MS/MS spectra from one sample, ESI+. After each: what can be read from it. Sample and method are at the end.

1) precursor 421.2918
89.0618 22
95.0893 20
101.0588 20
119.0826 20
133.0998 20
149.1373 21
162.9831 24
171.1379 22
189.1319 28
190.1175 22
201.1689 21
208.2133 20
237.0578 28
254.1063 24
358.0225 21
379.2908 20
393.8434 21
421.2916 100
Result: Tentative composition C23H42NaO5+. Another ion of the same compound would help confirm this. Much of the strong signal is not assigned to this ion. Observed at 7.9 min.

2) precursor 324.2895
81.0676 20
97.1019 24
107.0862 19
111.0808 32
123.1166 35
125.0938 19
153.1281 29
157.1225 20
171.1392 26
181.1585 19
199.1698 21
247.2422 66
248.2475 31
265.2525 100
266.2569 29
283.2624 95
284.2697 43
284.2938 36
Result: Tentative composition C20H38NO2+. Estimated probability 0.64. Observed at 7.9 min.
Peaks:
  97.1019: C7H13+
  107.0862: C8H11+
  111.0808: C7H11O+
  123.1166: C9H15+
  153.1281: C10H17O+
  157.1225: C9H17O2+
  171.1392: C10H19O2+
  181.1585: C12H21O+
  199.1698: C12H23O2+
  247.2422: C18H31+
  265.2525: C18H33O+
  283.2624: C18H35O2+

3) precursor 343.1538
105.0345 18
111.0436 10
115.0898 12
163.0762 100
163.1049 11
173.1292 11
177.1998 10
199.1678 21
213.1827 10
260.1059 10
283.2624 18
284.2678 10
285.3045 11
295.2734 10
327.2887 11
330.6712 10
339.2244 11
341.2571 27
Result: Tentative composition C20H23O5+. Much of the strong signal is not assigned to this ion. Observed at 7.9 min.

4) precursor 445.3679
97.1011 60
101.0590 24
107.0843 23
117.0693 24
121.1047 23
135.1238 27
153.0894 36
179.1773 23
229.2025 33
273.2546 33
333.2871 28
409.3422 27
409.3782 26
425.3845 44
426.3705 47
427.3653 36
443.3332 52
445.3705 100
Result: Tentative composition C29H49O3+. Much of the strong signal is not assigned to this ion. Observed at 8.0 min.

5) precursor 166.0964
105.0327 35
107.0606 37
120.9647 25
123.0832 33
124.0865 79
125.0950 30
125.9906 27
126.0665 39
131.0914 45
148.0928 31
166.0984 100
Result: Tentative composition C8H12N3O+. A better scan would help confirm this. Estimated probability 0.57. Observed at 8.0 min.
Peaks:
  105.0327: C7H5O+
  107.0606: C6H7N2+
  124.0865: C6H10N3+
  126.0665: C5H8N3O+
  166.0984: C8H12N3O+ (precursor)

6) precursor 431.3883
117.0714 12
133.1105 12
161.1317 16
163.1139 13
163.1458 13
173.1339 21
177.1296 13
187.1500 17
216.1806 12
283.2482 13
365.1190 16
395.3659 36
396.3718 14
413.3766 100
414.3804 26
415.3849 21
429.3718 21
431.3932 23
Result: Tentative composition C29H51O2+. Estimated probability 0.79. Observed at 8.0 min.
Peaks:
  117.0714: C9H9+
  161.1317: C12H17+
  173.1339: C13H17+
  187.1500: C14H19+
  395.3659: C29H47+
  413.3766: C29H49O+
  431.3932: C29H51O2+ (precursor)

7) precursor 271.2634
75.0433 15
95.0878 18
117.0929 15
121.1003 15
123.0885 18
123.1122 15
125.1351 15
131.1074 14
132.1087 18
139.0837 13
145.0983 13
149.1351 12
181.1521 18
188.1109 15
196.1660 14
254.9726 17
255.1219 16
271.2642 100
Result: Tentative composition C17H35O2+. A better scan would help confirm this. Much of the strong signal is not assigned to this ion. Observed at 8.0 min.

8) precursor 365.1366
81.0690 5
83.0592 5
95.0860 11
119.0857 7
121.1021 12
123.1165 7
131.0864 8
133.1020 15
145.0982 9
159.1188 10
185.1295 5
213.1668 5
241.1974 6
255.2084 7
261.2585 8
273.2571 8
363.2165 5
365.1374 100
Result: Tentative composition C20H22NaO5+. Observed at 8.0 min.

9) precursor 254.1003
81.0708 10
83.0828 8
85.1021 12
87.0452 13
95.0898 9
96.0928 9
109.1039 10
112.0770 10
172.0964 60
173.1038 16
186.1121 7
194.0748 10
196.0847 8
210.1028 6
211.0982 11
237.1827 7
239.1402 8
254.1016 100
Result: Ion C10H17NNaO5+, likely [M+Na]+ of C10H17NO5; structure open. Class: Carboxylic acids and derivatives. A better scan would help confirm this. Estimated probability 0.84. Observed at 8.1 min.
Possible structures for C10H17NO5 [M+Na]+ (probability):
  34% 2-[acetyl(2-acetyloxyethyl)amino]ethyl acetate, CC(=O)OCCN(CCOC(C)=O)C(C)=O
  3% (2-acetamido-3-acetyloxybutyl) acetate, CC(=O)NC(COC(C)=O)C(C)OC(C)=O
  63% other
Peaks:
  81.0708: C6H9+
  85.1021: C6H13+
  87.0452: C4H7O2+
  112.0770: C6H10NO+
  172.0964: C8H14NO3+
  186.1121: C9H16NO3+
  254.1016: C10H17NNaO5+ (precursor)

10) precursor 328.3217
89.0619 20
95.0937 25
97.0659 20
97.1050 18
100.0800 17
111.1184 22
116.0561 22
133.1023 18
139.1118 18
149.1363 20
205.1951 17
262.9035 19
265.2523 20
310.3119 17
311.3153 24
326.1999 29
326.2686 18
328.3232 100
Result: Tentative composition C20H42NO2+. Much of the strong signal is not assigned to this ion. Observed at 8.1 min.

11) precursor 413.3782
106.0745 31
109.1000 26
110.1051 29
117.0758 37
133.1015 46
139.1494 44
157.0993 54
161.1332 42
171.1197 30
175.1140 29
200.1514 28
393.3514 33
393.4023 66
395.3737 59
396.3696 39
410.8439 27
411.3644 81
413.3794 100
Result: Tentative composition C29H49O+. Much of the strong signal is not assigned to this ion. Observed at 8.1 min.

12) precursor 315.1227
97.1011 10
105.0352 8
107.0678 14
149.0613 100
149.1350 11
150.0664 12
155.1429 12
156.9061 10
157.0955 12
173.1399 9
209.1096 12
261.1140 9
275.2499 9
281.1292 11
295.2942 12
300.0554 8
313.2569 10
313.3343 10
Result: Tentative composition C18H19O5+. A better scan would help confirm this. Observed at 8.1 min.

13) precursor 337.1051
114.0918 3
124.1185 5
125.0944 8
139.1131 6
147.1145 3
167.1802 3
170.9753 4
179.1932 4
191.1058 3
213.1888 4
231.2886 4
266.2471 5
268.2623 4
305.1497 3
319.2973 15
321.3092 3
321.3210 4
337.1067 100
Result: Tentative composition C18H18NaO5+. Another ion of the same compound would help confirm this. Observed at 8.2 min.

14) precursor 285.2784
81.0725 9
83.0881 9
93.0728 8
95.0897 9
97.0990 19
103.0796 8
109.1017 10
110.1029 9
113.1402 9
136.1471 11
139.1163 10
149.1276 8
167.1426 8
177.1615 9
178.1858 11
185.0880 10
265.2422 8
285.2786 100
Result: Tentative composition C18H37O2+. Observed at 8.3 min.

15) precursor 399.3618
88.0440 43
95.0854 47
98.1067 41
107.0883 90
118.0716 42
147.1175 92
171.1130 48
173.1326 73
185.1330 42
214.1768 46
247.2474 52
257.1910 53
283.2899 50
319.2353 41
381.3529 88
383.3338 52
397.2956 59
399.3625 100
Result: Tentative composition C28H47O+. Much of the strong signal is not assigned to this ion. Observed at 8.3 min.

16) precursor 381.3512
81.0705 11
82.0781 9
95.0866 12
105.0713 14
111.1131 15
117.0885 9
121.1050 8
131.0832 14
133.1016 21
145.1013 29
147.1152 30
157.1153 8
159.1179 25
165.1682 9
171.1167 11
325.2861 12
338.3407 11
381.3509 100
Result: Ion formula C28H45+; adduct and structure open. A better scan would help confirm this. Observed at 8.3 min.

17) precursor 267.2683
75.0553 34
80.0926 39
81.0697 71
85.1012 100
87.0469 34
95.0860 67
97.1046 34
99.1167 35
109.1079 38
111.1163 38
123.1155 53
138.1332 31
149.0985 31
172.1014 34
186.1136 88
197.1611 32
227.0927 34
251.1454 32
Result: Ion formula C18H35O+; adduct and structure open. Observed at 8.3 min.

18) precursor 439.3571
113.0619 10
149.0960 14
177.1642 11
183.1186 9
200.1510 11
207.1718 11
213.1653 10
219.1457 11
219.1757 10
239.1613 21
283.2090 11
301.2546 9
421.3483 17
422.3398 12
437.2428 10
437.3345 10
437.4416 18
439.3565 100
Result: Tentative composition C30H47O2+. Observed at 8.4 min.

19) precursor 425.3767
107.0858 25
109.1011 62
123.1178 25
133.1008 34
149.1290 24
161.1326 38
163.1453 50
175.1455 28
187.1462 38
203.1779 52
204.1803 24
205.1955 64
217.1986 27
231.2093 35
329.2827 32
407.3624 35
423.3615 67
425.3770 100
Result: Ion formula C30H49O+; adduct and structure open. Estimated probability 0.97. Observed at 8.5 min.
Possible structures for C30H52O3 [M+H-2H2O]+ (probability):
  24% Protopanaxadiol, CC(C)=CCCC(C)(O)C1CCC2(C)C1C(O)CC1C3(C)CCC(O)C(C)(C)C3CCC12C
  76% other
Peaks:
  107.0858: C8H11+
  109.1011: C8H13+
  123.1178: C9H15+
  133.1008: C10H13+
  161.1326: C12H17+
  203.1779: C15H23+
  205.1955: C15H25+
  231.2093: C17H27+
  329.2827: C23H37O+
  425.3770: C30H49O+ (precursor)

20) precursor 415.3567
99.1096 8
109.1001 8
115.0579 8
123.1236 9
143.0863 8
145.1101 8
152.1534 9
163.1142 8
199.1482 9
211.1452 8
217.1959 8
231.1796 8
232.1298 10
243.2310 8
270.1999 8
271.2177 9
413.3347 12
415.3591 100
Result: Tentative composition C28H47O2+. A better scan would help confirm this. Observed at 8.5 min.

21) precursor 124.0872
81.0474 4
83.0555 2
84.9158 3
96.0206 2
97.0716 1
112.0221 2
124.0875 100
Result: Tentative composition C6H10N3+. Observed at 8.5 min.

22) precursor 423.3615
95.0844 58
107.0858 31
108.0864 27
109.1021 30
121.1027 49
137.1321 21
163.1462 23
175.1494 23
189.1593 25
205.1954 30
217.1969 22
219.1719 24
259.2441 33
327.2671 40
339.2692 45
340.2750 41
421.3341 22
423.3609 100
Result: Tentative composition C30H47O+. A better scan would help confirm this. Observed at 8.6 min.

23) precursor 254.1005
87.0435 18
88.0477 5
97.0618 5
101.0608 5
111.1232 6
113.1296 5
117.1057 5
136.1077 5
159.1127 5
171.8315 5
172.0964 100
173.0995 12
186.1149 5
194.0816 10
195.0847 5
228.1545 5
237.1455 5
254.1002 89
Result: Tentatively 2-[acetyl(2-acetyloxyethyl)amino]ethyl acetate, CC(=O)OCCN(CCOC(C)=O)C(C)=O (C10H17NO5, [M+Na]+). Class: Carboxylic acids and derivatives. A better scan would help confirm this. Estimated probability 0.54. Observed at 8.6 min.
Possible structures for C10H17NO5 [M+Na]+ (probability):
  54% 2-[acetyl(2-acetyloxyethyl)amino]ethyl acetate, CC(=O)OCCN(CCOC(C)=O)C(C)=O
  46% other
Peaks:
  87.0435: C4H7O2+
  97.0618: C4H10NaO+
  101.0608: C5H9O2+
  172.0964: C8H14NO3+
  194.0816: C10H12NO3+
  254.1002: C10H17NNaO5+ (precursor)

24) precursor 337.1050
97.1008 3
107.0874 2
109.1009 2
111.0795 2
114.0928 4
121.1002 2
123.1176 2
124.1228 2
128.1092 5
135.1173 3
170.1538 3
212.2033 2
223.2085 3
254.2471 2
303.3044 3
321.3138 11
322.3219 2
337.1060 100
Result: Tentative composition C18H18NaO5+. Another ion of the same compound would help confirm this. Observed at 8.7 min.

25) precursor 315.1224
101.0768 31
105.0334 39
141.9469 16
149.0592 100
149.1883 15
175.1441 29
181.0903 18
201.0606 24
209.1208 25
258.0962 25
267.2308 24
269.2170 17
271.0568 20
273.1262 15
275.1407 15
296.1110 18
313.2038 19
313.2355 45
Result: Tentative composition C18H19O5+. A better scan would help confirm this. Much of the strong signal is not assigned to this ion. Observed at 8.8 min.

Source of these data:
Organism: Homo sapiens
Instrument: maXis (Bruker Daltonics maXis series)
Study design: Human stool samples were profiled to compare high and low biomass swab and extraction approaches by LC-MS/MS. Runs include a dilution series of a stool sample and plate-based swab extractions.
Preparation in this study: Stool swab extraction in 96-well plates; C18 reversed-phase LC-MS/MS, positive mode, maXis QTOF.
Material: human stool
Study: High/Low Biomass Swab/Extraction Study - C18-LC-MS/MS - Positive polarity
Keywords: HighBiomass, LowBiomass
